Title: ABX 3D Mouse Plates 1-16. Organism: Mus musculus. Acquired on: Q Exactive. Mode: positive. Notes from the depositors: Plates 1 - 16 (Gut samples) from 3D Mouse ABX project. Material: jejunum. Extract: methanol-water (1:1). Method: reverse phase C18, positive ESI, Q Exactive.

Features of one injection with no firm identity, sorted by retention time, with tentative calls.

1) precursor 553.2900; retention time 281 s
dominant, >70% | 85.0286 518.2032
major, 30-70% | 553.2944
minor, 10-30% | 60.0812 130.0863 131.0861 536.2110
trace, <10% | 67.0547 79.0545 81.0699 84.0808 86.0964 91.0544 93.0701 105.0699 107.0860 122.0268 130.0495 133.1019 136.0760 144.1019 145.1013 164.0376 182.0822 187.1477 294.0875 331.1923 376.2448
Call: Low-mass fragments fit 130.0863 C6H12NO2+, 85.0286 C4H5O2+, 60.0812 C3H10N+. Possible markers: 85.0286 (the acylcarnitine marker). No formula scored well. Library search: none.

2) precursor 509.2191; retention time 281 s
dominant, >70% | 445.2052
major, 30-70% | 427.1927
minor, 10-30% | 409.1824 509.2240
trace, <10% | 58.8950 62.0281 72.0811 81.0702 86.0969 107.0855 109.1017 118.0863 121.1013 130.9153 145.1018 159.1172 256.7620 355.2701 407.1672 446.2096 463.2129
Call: Low-mass fragments fit 159.1172 C12H15+, 118.0863 C5H12NO2+, 107.0855 C8H11+. Formula candidates: C17H37N2O15+, score 0.14. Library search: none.

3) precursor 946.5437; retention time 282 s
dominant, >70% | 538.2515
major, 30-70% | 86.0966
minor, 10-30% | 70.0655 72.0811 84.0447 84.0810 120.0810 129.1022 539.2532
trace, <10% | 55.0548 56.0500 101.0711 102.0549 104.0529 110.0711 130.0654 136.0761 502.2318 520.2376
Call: Low-mass fragments fit 86.0966 C5H12N+, 72.0811 C4H10N+, 70.0655 C4H8N+. Possible markers: 86.0966 (leucine or isoleucine immonium), 70.0655 (proline immonium). No formula scored well. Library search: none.

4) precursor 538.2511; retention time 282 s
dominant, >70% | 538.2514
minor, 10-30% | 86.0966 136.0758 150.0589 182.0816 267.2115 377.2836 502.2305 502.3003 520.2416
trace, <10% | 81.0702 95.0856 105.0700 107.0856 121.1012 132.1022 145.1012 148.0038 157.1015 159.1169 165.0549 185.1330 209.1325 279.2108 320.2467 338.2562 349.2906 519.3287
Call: Neutral losses: H2O to 520.2416, 2 H2O to 502.2305. Low-mass fragments fit 136.0758 C8H10NO+, 95.0856 C7H11+, 86.0966 C5H12N+. Possible markers: 136.0758 (tyrosine immonium), 86.0966 (leucine or isoleucine immonium). No formula scored well. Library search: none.

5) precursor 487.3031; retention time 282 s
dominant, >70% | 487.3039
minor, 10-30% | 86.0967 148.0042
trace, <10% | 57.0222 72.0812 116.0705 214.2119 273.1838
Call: Low-mass fragments fit 116.0705 C5H10NO2+, 86.0967 C5H12N+, 72.0812 C4H10N+. Possible markers: 86.0967 (leucine or isoleucine immonium). No formula scored well. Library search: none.

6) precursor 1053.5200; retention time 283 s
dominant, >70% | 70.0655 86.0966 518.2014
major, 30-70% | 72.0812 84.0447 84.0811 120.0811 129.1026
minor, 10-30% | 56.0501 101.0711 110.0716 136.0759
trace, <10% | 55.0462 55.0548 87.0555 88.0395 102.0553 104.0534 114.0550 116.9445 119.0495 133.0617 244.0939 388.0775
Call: Low-mass fragments fit 86.0966 C5H12N+, 72.0812 C4H10N+, 70.0655 C4H8N+. Possible markers: 86.0966 (leucine or isoleucine immonium), 70.0655 (proline immonium). No formula scored well. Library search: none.

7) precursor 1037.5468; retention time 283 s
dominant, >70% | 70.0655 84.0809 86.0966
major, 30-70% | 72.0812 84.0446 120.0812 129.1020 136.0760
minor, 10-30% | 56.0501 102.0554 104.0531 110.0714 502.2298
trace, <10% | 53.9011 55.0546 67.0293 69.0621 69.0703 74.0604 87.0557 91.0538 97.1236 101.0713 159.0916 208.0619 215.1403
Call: Low-mass fragments fit 86.0966 C5H12N+, 84.0809 C5H10N+, 70.0655 C4H8N+. Possible markers: 86.0966 (leucine or isoleucine immonium), 84.0809 (lysine or pipecolate immonium), 70.0655 (proline immonium). No formula scored well. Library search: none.

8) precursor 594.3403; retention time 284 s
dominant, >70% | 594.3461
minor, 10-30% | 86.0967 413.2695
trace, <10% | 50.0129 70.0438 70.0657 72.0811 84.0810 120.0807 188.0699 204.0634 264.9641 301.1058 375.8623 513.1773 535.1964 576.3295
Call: Neutral losses: H2O to 576.3295. Low-mass fragments fit 120.0807 C8H10N+, 86.0967 C5H12N+, 72.0811 C4H10N+. Possible markers: 120.0807 (phenylalanine immonium), 86.0967 (leucine or isoleucine immonium). Formula candidates: C33H49NNaO7+, score 0.69. The first would be C33H49NO7 as [M+Na]+. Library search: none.
